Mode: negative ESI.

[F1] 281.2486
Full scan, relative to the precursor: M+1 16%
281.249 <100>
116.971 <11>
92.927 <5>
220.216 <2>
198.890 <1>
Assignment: Likely inorganic or metal-containing ion. A better scan would help confirm this. It comes off at 9.8 min. CE 30.

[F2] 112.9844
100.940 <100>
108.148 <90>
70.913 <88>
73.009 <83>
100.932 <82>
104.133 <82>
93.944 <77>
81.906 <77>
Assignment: Likely inorganic or metal-containing ion. It comes off at 9.8 min. CE 30.

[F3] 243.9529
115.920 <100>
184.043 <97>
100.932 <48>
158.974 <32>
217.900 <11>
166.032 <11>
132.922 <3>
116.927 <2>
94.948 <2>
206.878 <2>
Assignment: Likely inorganic or metal-containing ion. The spectrum may be mixed. It comes off at 9.6 min. CE 30.

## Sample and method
Species: Homo sapiens
Instrument: Thermo Q Exactive HF hybrid Orbitrap
Mass range: lowmz
Time: 12 days
Genotype: wild type
Method: reversed phase C18, negative mode
Treatment: fatty acid supplementation
Material: iPSC-derived cardiomyocytes
Study: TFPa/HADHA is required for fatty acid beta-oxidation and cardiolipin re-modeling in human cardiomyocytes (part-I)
